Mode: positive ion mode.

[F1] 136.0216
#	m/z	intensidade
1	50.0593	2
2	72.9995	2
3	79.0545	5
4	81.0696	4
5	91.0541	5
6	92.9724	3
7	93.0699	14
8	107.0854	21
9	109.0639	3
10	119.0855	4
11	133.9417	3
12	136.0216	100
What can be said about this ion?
Unknown. tR 210 s.

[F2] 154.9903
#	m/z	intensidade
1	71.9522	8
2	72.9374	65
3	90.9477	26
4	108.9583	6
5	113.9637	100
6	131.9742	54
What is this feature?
Reads as inorganic or metal-containing ion. tR 210 s.

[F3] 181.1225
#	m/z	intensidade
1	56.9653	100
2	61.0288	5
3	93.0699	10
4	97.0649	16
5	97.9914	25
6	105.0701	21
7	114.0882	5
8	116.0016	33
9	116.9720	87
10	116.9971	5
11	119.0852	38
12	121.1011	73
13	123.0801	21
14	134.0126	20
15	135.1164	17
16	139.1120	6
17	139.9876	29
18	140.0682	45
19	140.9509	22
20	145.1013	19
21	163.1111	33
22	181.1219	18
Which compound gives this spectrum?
Composition C11H17O2+; not identified further. Another ion of the same compound would help confirm this. Some main peaks are unassigned, so the spectrum may be mixed. tR 213 s.

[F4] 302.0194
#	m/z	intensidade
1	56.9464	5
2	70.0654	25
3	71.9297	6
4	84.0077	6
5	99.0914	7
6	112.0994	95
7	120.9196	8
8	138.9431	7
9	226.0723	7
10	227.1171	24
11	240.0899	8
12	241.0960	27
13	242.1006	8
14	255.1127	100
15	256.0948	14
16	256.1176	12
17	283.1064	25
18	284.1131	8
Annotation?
Fragments with one fitting formula: 99.0914 C5H11N2+, 84.0077 C3H2NO2+, 70.0654 C4H8N+. Commonly read as 70.0654 (proline immonium), though other structures fit. tR 217 s.

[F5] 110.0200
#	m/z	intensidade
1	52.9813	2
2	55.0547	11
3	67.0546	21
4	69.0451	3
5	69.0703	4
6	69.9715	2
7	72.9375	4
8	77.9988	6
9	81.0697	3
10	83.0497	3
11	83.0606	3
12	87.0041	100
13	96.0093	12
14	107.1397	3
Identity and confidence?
Reads as magnesium adduct ion (MgC2H4N3O+). This scan alone may not settle the call. tR 217 s.

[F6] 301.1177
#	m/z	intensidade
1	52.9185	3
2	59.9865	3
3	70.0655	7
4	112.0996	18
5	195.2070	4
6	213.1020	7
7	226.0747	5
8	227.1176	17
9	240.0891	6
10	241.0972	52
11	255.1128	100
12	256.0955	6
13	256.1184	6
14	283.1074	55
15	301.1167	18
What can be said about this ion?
C16H17N2O4+; most likely C16H16N2O4 as [M+H]+. No structure assigned. tR 218 s.
Ranked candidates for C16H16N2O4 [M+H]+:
C=CC1=C(C)C(=CC2=NC(=O)C(CCC(=O)O)=C2C)NC1=O: 16%
something else: 84%
Peak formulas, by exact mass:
301.1167 precursor
283.1074 C16H15N2O3+ loss of H2O
255.1128 C15H15N2O2+ loss of CH2O2
241.0972 C14H13N2O2+ loss of C2H4O2
227.1176 C14H15N2O+ loss of C2H2O3
213.1020 C13H13N2O+ loss of C3H4O3
70.0655 C4H8N+

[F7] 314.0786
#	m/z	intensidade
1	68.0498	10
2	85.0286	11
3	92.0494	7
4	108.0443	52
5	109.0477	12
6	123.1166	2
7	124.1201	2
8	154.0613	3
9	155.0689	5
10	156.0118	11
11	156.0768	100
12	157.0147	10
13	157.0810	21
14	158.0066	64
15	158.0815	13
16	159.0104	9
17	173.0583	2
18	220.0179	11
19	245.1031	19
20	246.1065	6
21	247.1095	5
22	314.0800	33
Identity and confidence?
Fragments with one fitting formula: 158.0815 C7H12NO3+, 156.0768 C6H10N3O2+, 108.0443 C6H6NO+, 92.0494 C6H6N+, 85.0286 C4H5O2+, 68.0498 C4H6N+. tR 219 s.

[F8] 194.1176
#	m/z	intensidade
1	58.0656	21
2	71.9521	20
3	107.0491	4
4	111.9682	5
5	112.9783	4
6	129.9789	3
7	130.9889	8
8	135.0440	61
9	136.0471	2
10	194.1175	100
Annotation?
C11H16NO2+; most likely C11H16NO2 as [M]+. No structure assigned. tR 220 s.
Ranked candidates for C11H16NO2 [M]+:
(4-carboxyphenyl)methyl-trimethylazanium, C[N+](C)(C)Cc1ccc(C(=O)O)cc1: 48%
(3-carboxyphenyl)methyl-trimethylazanium, C[N+](C)(C)Cc1cccc(C(=O)O)c1: 3%
something else: 49%
Peak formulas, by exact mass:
194.1175 precursor
135.0440 C8H7O2+ loss of C3H9N
107.0491 C7H7O+ loss of C4H9NO
58.0656 C3H8N+ loss of C8H8O2

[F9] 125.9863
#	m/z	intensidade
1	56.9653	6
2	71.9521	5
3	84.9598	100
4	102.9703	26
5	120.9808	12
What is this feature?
Reads as calcium adduct ion (CaC3H4NO2+). tR 221 s.

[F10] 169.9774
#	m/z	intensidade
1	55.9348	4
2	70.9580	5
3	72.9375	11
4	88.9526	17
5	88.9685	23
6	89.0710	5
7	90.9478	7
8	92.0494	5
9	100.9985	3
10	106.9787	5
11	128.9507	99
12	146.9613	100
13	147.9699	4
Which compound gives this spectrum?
Reads as inorganic or metal-containing ion. tR 222 s.

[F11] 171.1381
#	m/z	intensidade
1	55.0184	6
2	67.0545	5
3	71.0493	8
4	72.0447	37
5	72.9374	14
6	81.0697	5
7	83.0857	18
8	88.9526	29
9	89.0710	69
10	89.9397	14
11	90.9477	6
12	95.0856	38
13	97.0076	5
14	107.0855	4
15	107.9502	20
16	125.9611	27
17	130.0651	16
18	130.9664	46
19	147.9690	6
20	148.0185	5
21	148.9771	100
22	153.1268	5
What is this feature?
C10H19O2+; most likely C10H18O2 as [M+H]+. No structure assigned. Some main peaks are unassigned, so the spectrum may be mixed. tR 225 s.

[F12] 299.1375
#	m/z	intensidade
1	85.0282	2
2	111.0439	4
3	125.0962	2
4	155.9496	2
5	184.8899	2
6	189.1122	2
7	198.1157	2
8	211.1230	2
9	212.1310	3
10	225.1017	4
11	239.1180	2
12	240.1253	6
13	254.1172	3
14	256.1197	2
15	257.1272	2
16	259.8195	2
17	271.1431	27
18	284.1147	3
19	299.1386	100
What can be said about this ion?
C17H19N2O3+; most likely C17H18N2O3 as [M+H]+. No structure assigned. tR 225 s.
Peak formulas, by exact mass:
299.1386 precursor
284.1147 C16H16N2O3+•
271.1431 C16H19N2O2+ loss of CO
254.1172 C16H16NO2+ loss of CH3NO
240.1253 C15H16N2O+•
239.1180 C15H15N2O+ loss of C2H4O2
225.1017 C14H13N2O+ loss of C3H6O2
212.1310 C14H16N2+•
211.1230 C14H15N2+ loss of C3H4O3
125.0962 C8H13O+ loss of C9H6N2O2
111.0439 C6H7O2+ loss of C11H12N2O
85.0282 C4H5O2+

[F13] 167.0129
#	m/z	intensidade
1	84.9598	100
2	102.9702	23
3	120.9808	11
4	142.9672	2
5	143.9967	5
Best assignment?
Reads as inorganic or metal-containing ion. tR 227 s.

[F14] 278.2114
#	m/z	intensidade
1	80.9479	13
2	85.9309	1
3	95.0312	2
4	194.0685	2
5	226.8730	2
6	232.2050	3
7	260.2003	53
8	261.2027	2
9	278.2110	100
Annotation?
C17H28NO2+; most likely C17H27NO2 as [M+H]+. No structure assigned. tR 229 s.
Peak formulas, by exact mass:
278.2110 precursor
260.2003 C17H26NO+ loss of H2O
232.2050 C16H26N+ loss of CH2O2

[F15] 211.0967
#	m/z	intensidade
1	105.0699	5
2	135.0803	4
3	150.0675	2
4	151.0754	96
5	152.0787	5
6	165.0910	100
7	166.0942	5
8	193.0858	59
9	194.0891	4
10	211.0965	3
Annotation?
[M+H]+ of C11H14O4; a weak lead is 3-(3,5-dimethoxyphenyl)propanoic acid, COc1cc(CCC(=O)O)cc(OC)c1 or something close to it. Likely class: Phenylpropanoic acids. tR 233 s.
Ranked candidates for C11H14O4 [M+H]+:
3-(3,5-dimethoxyphenyl)propanoic acid, COc1cc(CCC(=O)O)cc(OC)c1: 38%
something else: 62%
Peak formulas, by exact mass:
211.0965 precursor
193.0858 C11H13O3+ loss of H2O
165.0910 C10H13O2+ loss of CH2O2
151.0754 C9H11O2+ loss of C2H4O2
105.0699 C8H9+ loss of C3H6O4

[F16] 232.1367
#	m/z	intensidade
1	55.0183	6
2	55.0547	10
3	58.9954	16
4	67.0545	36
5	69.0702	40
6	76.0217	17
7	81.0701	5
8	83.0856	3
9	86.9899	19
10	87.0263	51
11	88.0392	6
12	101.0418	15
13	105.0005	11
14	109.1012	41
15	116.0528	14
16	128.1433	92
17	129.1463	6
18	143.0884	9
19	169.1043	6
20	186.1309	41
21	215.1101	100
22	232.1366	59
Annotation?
Likely 2-heptyl-1,3-thiazolidine-4-carboxylic acid, CCCCCCCC1NC(C(=O)O)CS1 (C11H21NO2S, [M+H]+). tR 235 s.
Ranked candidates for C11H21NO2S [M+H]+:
2-heptyl-1,3-thiazolidine-4-carboxylic acid, CCCCCCCC1NC(C(=O)O)CS1: 71%
2-heptan-3-yl-1,3-thiazolidine-4-carboxylic acid, CCCCC(CC)C1NC(C(=O)O)CS1: 3%
something else: 26%
Peak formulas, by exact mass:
232.1366 precursor
215.1101 C11H19O2S+ loss of NH3
186.1309 C10H20NS+ loss of CH2O2
169.1043 C10H17S+ loss of CH5NO2
143.0884 C8H15S+ loss of C3H7NO2
128.1433 C8H18N+ loss of C3H4O2S
116.0528 C5H10NS+ loss of C6H12O2
109.1012 C8H13+ loss of C3H9NO2S
105.0005 C3H5O2S+ loss of C8H17N
101.0418 C5H9S+ loss of C6H13NO2
88.0392 C3H6NO2+ loss of C8H16S
87.0263 C4H7S+ loss of C7H15NO2
86.9899 C3H3OS+ loss of C8H19NO
81.0701 C6H9+ loss of C5H13NO2S
76.0217 C2H6NS+ loss of C9H16O2
69.0702 C5H9+ loss of C6H13NO2S
67.0545 C5H7+ loss of C6H15NO2S
58.9954 C2H3S+ loss of C9H19NO2
55.0547 C4H7+ loss of C7H15NO2S
55.0183 C3H3O+ loss of C8H19NOS

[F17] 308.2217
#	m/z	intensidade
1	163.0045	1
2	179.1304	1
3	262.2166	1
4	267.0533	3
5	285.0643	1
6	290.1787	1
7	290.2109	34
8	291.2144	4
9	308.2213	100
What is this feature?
Composition C18H30NO3+; not identified further. This scan alone may not settle the call. tR 235 s.
Ranked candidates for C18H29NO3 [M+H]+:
O=C(O)CC1(CN2CC3(CCCCC3)CC2=O)CCCCC1: 14%
something else: 86%
Peak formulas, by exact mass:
308.2213 precursor
290.2109 C18H28NO2+ loss of H2O

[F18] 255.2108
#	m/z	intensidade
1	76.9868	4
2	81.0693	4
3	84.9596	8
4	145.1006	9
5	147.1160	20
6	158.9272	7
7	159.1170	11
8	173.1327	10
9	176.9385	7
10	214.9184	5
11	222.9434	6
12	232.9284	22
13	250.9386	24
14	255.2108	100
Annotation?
Composition C19H27+; not identified further. This scan alone may not settle the call. tR 237 s.

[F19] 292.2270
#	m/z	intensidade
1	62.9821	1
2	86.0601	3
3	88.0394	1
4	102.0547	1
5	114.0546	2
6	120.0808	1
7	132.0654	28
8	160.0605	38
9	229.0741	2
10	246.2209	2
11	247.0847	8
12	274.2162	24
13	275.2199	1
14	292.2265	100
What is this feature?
Ion formula probably C18H30NO2+. tR 237 s.

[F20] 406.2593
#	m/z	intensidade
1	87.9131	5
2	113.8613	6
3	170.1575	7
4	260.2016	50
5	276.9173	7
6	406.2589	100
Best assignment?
Ion formula probably C23H36NO5+. This scan alone may not settle the call. tR 238 s.
Peak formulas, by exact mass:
406.2589 precursor
260.2016 C17H26NO+ loss of C6H10O4

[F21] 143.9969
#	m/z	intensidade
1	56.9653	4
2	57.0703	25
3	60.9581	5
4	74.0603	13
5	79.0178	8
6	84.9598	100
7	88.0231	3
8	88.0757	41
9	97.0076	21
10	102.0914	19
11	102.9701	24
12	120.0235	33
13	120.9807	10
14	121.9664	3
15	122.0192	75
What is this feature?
Fragments with one fitting formula: 79.0178 C5H3O+. tR 240 s.

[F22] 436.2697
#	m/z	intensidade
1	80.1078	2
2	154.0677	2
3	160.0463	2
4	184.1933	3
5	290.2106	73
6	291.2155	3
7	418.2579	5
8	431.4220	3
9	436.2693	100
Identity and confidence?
C24H38NO6+; most likely C24H37NO6 as [M+H]+. No structure assigned. tR 242 s.
Peak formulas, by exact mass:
436.2693 precursor
418.2579 C24H36NO5+ loss of H2O
290.2106 C18H28NO2+ loss of C6H10O4

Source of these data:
Sample origin: Homo sapiens
Acquired on: Q Exactive
Method: C18 positive mode Q Exactive
Sampling clock time: 11:15
Extract: methanol-water (4:1)
Material: blood plasma
Clinical group: sleep deprivation
Time: Visit2
Study: ONR Primary - Human-Plasma
